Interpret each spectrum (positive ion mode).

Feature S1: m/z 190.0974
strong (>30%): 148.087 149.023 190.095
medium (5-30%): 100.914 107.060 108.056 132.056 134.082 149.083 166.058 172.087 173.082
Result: Neutral losses: H2O to 172.087, C2H2O to 148.087. By mass alone: 172.087 C10H10N3+, 148.087 C8H10N3+, 132.056 C7H6N3+, 108.056 C5H6N3+, 107.060 C6H7N2+. No confident formula. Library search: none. tR 8.7 min.

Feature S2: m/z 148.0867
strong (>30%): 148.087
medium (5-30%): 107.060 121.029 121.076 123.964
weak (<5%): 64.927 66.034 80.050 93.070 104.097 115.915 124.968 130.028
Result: Tentative composition C8H10N3+. tR 8.5 min.

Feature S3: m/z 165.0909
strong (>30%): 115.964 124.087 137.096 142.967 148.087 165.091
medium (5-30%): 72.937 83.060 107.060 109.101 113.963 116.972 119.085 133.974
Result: Composition C10H13O2+; not identified further. tR 8.8 min.

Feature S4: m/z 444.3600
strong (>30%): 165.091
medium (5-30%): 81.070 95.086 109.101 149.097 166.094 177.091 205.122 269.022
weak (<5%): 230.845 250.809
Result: By mass alone: 149.097 C10H13O+, 109.101 C8H13+, 95.086 C7H11+, 81.070 C6H9+. Ranked ion formulas (unconfirmed): C25H51NO3P+ 0.16. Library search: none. tR 8.4 min.

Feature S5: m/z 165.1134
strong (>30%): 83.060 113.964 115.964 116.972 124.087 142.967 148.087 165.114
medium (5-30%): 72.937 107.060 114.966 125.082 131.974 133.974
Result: Tentative composition C8H13N4+. Much of the strong signal is not assigned to this ion. tR 8.5 min.

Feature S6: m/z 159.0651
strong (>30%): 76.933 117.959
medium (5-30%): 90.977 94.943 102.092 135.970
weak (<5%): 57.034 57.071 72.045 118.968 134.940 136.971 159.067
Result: Reads as inorganic or metal-containing ion. tR 8.2 min.

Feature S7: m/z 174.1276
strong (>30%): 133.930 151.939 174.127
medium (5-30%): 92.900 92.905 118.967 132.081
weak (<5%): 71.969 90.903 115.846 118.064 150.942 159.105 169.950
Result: Tentative composition C12H16N+. tR 8.5 min.

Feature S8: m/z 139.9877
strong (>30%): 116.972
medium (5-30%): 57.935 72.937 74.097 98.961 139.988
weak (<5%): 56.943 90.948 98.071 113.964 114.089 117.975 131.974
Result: Reads as inorganic or metal-containing ion. A better scan would help confirm this. tR 8.7 min.

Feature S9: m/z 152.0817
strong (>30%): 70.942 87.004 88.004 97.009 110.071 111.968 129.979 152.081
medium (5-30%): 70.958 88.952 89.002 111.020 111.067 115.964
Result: Tentative composition C7H10N3O+. Much of the strong signal is not assigned to this ion. tR 8.4 min.

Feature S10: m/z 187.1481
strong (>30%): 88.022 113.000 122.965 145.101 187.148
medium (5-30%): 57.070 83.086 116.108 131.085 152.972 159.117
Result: Composition C14H19+; not identified further. tR 8.4 min.

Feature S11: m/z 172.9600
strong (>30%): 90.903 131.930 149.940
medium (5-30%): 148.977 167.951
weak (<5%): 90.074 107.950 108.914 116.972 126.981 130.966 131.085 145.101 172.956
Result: Reads as inorganic or metal-containing ion. tR 8.5 min.

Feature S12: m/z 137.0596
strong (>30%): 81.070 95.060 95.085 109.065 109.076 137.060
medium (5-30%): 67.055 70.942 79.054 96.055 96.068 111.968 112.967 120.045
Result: Composition C8H9O2+; not identified further. A better scan would help confirm this. tR 8.2 min.

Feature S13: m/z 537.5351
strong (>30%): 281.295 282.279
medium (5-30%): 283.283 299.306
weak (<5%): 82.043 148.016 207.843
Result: [M+H]+ of C34H68N2O2; a weak lead is N-[2-(hexadecanoylamino)ethyl]hexadecanamide, CCCCCCCCCCCCCCCC(=O)NCCNC(=O)CCCCCCCCCCCCCCC or something close to it. Class: Fatty Acyls. tR 8.7 min.
Annotated peaks: 281.295 C18H37N2+ | 282.279 C18H36NO+ | 299.306 C18H39N2O+
Structure candidates for C34H68N2O2 [M+H]+, most likely first: N-[2-(hexadecanoylamino)ethyl]hexadecanamide, CCCCCCCCCCCCCCCC(=O)NCCNC(=O)CCCCCCCCCCCCCCC: 68% | none of these: 32%

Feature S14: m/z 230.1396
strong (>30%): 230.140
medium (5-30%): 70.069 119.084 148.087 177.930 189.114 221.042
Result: Likely formula C12H15N5 ([M+H]+, ion C12H16N5+). tR 8.7 min.
Annotated peaks: 148.087 C8H10N3+ (C4H6N2 lost) | 189.114 C10H13N4+ (C2H3N lost) | 230.140 C12H16N5+ precursor

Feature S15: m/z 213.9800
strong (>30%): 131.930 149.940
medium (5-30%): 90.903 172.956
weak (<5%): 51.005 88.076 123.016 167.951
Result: Reads as inorganic or metal-containing ion. tR 8.5 min.

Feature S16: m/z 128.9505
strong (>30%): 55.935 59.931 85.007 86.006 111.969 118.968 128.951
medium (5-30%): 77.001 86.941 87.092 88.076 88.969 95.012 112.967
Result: Reads as inorganic or metal-containing ion. tR 8.4 min.

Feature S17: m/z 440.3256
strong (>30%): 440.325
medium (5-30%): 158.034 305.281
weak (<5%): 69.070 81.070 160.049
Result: By mass alone: 81.070 C6H9+, 69.070 C5H9+. No confident formula. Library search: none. tR 8.2 min.

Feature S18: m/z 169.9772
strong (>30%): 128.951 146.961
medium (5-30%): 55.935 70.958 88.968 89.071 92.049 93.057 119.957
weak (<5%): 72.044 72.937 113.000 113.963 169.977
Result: Reads as inorganic or metal-containing ion. tR 8.3 min.

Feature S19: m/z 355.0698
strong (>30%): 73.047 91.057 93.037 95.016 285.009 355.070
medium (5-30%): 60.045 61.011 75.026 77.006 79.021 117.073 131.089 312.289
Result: By mass alone: 60.045 C2H6NO+. No confident formula. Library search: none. tR 8.3 min.

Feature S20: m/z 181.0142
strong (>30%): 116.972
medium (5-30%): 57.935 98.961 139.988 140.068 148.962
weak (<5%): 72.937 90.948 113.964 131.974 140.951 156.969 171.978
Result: Reads as inorganic or metal-containing ion. tR 8.5 min.

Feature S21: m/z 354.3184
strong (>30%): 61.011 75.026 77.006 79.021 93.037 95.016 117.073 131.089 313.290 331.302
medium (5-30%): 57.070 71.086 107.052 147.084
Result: By mass alone: 71.086 C5H11+, 57.070 C4H9+. No confident formula. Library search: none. tR 8.6 min.

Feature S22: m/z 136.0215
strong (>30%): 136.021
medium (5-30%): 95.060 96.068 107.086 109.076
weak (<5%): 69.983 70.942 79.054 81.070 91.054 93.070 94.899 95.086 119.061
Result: Reads as inorganic or metal-containing ion. A better scan would help confirm this. tR 8.3 min.

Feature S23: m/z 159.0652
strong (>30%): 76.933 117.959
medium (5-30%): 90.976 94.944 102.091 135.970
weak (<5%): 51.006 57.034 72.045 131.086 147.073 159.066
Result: Reads as inorganic or metal-containing ion. A better scan would help confirm this. tR 8.7 min.

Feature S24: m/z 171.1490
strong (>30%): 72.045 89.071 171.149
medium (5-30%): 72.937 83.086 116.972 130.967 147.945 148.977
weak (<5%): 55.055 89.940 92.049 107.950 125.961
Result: Tentatively 3-Cyclohexyl-1,1-dimethylurea, CN(C)C(=O)NC1CCCCC1 (C9H18N2O, [M+H]+). tR 8.4 min.
Annotated peaks: 55.055 C4H7+ (C5H12N2O lost) | 72.045 C3H6NO+ (C6H13N lost) | 83.086 C6H11+ (C3H8N2O lost) | 89.071 C3H9N2O+ (C6H10 lost) | 171.149 C9H19N2O+ precursor
Structure candidates for C9H18N2O [M+H]+, most likely first: 3-Cyclohexyl-1,1-dimethylurea, CN(C)C(=O)NC1CCCCC1: 58% | none of these: 42%

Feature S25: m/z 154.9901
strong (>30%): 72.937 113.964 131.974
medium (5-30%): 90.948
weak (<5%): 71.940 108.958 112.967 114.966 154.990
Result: Reads as inorganic or metal-containing ion. tR 8.7 min.

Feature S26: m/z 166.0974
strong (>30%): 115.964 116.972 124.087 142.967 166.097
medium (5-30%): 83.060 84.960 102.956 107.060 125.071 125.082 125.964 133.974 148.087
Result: Tentative composition C8H12N3O+. Much of the strong signal is not assigned to this ion. tR 8.4 min.

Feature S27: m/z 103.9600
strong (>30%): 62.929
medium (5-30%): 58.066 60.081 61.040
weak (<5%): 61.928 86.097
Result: Reads as inorganic or metal-containing ion. tR 8.6 min.

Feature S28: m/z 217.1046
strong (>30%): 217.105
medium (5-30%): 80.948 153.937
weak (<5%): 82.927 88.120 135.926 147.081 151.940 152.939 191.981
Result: Reads as inorganic or metal-containing ion. tR 8.3 min.

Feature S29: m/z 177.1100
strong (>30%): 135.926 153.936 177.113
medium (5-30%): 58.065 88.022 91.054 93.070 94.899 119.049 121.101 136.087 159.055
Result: By mass alone: 58.065 C3H8N+. No confident formula. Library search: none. tR 8.6 min.

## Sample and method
Organism or sample type: Mus musculus
Instrument: Q Exactive
Preparation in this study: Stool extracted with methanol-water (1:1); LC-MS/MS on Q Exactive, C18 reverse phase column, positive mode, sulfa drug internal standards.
Sleep: sleep deprivation
Strain: C57BL/6N
Extract: methanol-water (1:1)
Time: pre sleep deprivation
Treatment: MV
Material: stool
Method: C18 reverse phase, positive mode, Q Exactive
Latitude and longitude as deposited: 42.06 N, 87.67 W
Project: ONR Primary - Stool
Tags: sleep, GNPS, ONR, Stool, Metabolomics
